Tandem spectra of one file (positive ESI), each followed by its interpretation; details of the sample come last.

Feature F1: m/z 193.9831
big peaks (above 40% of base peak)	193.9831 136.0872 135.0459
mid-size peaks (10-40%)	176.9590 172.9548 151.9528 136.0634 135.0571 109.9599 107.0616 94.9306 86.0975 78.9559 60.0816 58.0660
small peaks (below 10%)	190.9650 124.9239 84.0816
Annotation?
Unassigned. Eluted at 0.3 min.

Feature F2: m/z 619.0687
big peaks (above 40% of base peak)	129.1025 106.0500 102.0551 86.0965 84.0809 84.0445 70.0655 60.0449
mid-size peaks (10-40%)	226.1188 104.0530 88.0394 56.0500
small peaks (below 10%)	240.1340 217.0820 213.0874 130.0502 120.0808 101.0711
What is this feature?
Ranked ion formulas (unconfirmed): C25H19N2O17+, score 0.09. Low-mass fragments fit 130.0502 C5H8NO3+, 120.0808 C8H10N+, 106.0500 C3H8NO3+, 102.0551 C4H8NO2+, 101.0711 C4H9N2O+, 88.0394 C3H6NO2+, 86.0965 C5H12N+, 84.0809 C5H10N+, 84.0445 C4H6NO+, 70.0655 C4H8N+, 60.0449 C2H6NO+, 56.0500 C3H6N+. Commonly read as 86.0965 (leucine or isoleucine immonium), 84.0809 (lysine or pipecolate immonium), 84.0445 (glutamate or glutamine fragment), though other structures fit. Eluted at 2.3 min.

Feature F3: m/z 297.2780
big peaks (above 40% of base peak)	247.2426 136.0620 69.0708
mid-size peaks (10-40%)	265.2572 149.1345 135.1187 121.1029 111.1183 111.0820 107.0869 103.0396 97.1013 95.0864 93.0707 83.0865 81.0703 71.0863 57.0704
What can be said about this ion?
The ion is C19H37O2+. Likely class: Fatty Acyls. (p = 1.00). Eluted at 1.7 min.
Peak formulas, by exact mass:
  57.0704 C4H9+
  69.0708 C5H9+
  71.0863 C5H11+
  81.0703 C6H9+
  83.0865 C6H11+
  93.0707 C7H9+
  95.0864 C7H11+
  97.1013 C7H13+
  247.2426 C18H31+ (CH6O2 lost)

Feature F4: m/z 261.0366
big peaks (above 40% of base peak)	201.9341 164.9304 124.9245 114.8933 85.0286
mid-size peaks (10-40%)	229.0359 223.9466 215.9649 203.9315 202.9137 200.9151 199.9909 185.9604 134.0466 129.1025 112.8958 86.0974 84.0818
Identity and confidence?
Low-mass fragments fit 85.0286 C4H5O2+. Eluted at 0.3 min.

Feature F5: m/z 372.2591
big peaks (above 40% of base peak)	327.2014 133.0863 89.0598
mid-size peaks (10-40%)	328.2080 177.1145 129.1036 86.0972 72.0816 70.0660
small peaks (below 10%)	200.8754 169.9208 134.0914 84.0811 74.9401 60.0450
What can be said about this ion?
Tentative composition C16H38NO8+. Likely class: Organooxygen compounds. This scan alone may not settle the call. (p = 0.85). Eluted at 1.9 min.
Peak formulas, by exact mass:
  89.0598 C4H9O2+
  133.0863 C6H13O3+
  177.1145 C11H15NO+•
  327.2014 C14H31O8+ (C2H7N lost)

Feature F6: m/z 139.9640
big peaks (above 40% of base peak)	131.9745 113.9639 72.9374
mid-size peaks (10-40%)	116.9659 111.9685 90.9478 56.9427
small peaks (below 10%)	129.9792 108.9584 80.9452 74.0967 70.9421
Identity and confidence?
Reads as inorganic or metal-containing ion. (p = 0.80). Eluted at 0.2 min.

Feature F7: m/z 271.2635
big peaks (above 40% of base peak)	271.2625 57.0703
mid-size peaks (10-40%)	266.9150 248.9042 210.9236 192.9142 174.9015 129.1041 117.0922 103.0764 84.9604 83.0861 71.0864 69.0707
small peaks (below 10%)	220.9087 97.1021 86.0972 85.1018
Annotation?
Low-mass fragments fit 117.0922 C6H13O2+, 103.0764 C5H11O2+, 97.1021 C7H13+, 85.1018 C6H13+, 83.0861 C6H11+, 71.0864 C5H11+, 69.0707 C5H9+, 57.0703 C4H9+. Eluted at 1.7 min.

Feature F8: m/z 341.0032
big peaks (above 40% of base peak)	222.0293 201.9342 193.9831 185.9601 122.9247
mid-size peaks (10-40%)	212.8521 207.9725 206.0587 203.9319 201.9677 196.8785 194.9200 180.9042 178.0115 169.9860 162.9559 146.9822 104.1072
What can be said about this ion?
Reads as inorganic or metal-containing ion. (p = 0.80). Eluted at 0.3 min.

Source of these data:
Species: Mus musculus
Instrument: Q-Exactive
Preparation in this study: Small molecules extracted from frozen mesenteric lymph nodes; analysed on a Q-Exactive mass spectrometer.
This injection: latitude and longitude as deposited: 32.84 N, 117.26 W; genotype: LDLR knockout; material: mesenteric lymph node; treatment: IHH exposure in chamber; medium: high-fat diet; time: 6 weeks
Study: Mouse Mesenteric Lymph Node Metabolites
